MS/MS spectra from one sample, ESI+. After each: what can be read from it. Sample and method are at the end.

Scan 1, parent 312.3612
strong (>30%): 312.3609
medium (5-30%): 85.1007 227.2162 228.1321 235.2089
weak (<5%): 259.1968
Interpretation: Tentative composition C21H46N+. This scan alone may not settle the call. tR 6.5 min.

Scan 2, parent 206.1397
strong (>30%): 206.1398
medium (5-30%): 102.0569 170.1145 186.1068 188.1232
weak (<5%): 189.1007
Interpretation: Ion formula C9H20NO4+; adduct and structure open. This scan alone may not settle the call. tR 5.6 min.

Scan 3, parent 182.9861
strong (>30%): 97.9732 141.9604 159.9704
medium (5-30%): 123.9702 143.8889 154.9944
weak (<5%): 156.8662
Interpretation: Reads as iron adduct ion (FeC5H7N2O2+). tR 6.4 min.

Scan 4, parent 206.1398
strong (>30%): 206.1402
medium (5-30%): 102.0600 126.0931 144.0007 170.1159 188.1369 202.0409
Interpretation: Ion formula C9H20NO4+; adduct and structure open. This scan alone may not settle the call. tR 5.7 min.

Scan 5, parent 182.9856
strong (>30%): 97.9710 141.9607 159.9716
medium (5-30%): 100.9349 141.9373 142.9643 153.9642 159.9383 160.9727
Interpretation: Reads as iron adduct ion (FeC5H7N2O2+). tR 6.4 min.

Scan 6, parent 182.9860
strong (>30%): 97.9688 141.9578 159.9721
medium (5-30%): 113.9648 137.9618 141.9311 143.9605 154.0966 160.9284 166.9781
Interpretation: Reads as inorganic or metal-containing ion. tR 6.2 min.

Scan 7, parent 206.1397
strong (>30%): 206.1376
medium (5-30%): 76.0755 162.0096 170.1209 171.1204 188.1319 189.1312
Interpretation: Tentative composition C9H20NO4+. tR 5.2 min.

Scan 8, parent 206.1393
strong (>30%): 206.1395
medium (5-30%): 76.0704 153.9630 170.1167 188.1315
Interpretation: C9H20NO4+; most likely C9H19NO4 as [M+H]+. No structure assigned. tR 5.1 min.

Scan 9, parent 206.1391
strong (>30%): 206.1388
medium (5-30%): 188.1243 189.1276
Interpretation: Tentative composition C9H20NO4+. This scan alone may not settle the call. tR 5.3 min.

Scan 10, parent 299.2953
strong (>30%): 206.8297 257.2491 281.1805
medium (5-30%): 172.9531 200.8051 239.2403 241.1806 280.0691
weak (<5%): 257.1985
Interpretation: Tentative composition C19H39O2+. Some main peaks are unassigned, so the spectrum may be mixed. tR 5.8 min.

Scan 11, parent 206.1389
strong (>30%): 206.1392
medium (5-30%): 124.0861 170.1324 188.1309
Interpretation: Ion formula C9H20NO4+; adduct and structure open. This scan alone may not settle the call. tR 5.5 min.

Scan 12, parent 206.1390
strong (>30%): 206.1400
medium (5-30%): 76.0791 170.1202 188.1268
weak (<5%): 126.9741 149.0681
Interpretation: Ion formula C9H20NO4+; adduct and structure open. This scan alone may not settle the call. tR 5.7 min.

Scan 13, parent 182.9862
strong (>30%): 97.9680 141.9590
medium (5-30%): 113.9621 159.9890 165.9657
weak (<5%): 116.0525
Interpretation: Reads as inorganic or metal-containing ion. This scan alone may not settle the call. tR 6.6 min.

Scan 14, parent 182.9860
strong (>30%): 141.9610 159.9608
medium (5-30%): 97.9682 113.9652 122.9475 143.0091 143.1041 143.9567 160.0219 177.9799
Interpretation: Reads as inorganic or metal-containing ion. This scan alone may not settle the call. tR 6.0 min.

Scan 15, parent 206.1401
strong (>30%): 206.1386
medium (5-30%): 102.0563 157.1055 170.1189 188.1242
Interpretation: C9H20NO4+; most likely C9H19NO4 as [M+H]+. No structure assigned. tR 5.2 min.
Peaks:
  102.0563 C4H8NO2+
  170.1189 C9H16NO2+ (2 H2O lost)
  206.1386 C9H20NO4+ (precursor)
Structure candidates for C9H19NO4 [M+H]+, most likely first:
  32% Dexpanthenol, CC(C)(CO)C(O)C(=O)NCCCO
  68% not listed

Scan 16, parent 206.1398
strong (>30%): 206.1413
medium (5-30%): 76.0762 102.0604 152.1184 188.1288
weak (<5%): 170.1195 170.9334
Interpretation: Losses from the precursor: H2O to 188.1288. tR 4.9 min.

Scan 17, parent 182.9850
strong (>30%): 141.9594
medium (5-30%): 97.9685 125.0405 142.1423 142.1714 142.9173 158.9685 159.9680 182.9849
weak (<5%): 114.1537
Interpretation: Reads as inorganic or metal-containing ion. This scan alone may not settle the call. tR 5.8 min.

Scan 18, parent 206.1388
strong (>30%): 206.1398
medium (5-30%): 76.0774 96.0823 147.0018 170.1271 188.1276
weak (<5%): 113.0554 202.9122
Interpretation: [M+H]+ of C9H19NO4; probably Dexpanthenol, CC(C)(CO)C(O)C(=O)NCCCO or a near isomer. tR 5.5 min.
Peaks:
  76.0774 C3H10NO+
  96.0823 C6H10N+
  188.1276 C9H18NO3+ (H2O lost)
  206.1398 C9H20NO4+ (precursor)
Structure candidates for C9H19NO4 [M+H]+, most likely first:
  34% Dexpanthenol, CC(C)(CO)C(O)C(=O)NCCCO
  3% 2,2-dihydroxy-N-(3-hydroxypropyl)-3,3-dimethylbutanamide, CC(C)(C)C(O)(O)C(=O)NCCCO
  3% CC(O)CNC(=O)C(O)C(C)(C)CO (in silico)
  60% not listed

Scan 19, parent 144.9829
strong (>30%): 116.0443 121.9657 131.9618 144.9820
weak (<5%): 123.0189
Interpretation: Tentative composition C5H2N2NaS+. Some main peaks are unassigned, so the spectrum may be mixed. tR 7.5 min.

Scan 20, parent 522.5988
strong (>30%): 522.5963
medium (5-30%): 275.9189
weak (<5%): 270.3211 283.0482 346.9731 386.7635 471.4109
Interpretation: Tentative composition C36H76N+. This scan alone may not settle the call. tR 7.7 min.

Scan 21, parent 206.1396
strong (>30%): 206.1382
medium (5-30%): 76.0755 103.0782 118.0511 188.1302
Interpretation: Tentative composition C9H20NO4+. tR 5.0 min.

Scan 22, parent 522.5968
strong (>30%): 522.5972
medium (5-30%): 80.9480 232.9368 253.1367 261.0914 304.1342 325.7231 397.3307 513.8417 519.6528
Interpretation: Tentative composition C36H76N+. This scan alone may not settle the call. tR 7.5 min.

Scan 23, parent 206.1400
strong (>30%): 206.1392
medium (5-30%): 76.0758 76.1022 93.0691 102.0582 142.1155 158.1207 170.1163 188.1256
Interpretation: Ion formula C9H20NO4+; adduct and structure open. tR 4.9 min.

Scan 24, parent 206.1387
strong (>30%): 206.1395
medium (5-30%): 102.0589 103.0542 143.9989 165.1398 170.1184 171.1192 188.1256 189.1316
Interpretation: Ion formula C9H20NO4+; adduct and structure open. This scan alone may not settle the call. tR 5.1 min.

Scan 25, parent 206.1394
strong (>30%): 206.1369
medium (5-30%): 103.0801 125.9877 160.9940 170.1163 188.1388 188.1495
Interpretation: Ion formula C9H20NO4+; adduct and structure open. This scan alone may not settle the call. tR 4.9 min.

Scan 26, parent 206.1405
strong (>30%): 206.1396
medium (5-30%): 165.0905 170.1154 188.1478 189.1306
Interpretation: Ion formula C9H20NO4+; adduct and structure open. This scan alone may not settle the call. tR 4.9 min.

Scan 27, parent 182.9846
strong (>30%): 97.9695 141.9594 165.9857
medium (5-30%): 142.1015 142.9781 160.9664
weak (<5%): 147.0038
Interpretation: Reads as inorganic or metal-containing ion. This scan alone may not settle the call. tR 5.7 min.

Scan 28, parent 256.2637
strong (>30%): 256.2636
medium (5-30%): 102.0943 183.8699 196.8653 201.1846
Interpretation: Ion formula C16H34NO+; adduct and structure open. This scan alone may not settle the call. tR 7.1 min.

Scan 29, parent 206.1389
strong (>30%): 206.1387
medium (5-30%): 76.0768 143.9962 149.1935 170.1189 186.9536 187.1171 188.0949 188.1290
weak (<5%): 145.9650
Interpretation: Tentatively Dexpanthenol, CC(C)(CO)C(O)C(=O)NCCCO (C9H19NO4, [M+H]+). tR 5.3 min.

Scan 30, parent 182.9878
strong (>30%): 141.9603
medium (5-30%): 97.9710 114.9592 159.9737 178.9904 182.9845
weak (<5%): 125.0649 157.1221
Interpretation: Reads as inorganic or metal-containing ion. tR 6.2 min.

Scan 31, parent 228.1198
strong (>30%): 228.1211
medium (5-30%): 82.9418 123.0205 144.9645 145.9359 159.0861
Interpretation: Ion formula C9H19NNaO4+; adduct and structure open. Another ion of the same compound would help confirm this. tR 6.2 min.

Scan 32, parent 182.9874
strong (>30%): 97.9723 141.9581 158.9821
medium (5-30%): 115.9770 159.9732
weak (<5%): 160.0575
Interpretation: Reads as iron adduct ion (FeC5H7N2O2+). tR 6.2 min.

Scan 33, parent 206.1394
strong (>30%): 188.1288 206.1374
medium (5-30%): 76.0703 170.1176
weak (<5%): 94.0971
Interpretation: Tentatively Dexpanthenol, CC(C)(CO)C(O)C(=O)NCCCO (C9H19NO4, [M+H]+). tR 5.0 min.
Peaks:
  170.1176 C9H16NO2+ (2 H2O lost)
  188.1288 C9H18NO3+ (H2O lost)
  206.1374 C9H20NO4+ (precursor)
Structure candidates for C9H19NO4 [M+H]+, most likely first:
  63% Dexpanthenol, CC(C)(CO)C(O)C(=O)NCCCO
  6% CC(O)CNC(=O)C(O)C(C)(C)CO (in silico)
  31% not listed

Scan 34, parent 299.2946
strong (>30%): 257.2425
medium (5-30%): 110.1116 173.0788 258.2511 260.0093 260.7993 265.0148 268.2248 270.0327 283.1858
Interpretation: Tentative composition C19H39O2+. Some main peaks are unassigned, so the spectrum may be mixed. tR 5.5 min.

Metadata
Instrument: maXis
Sample: run type: blank
Dataset: skin swabs
Repository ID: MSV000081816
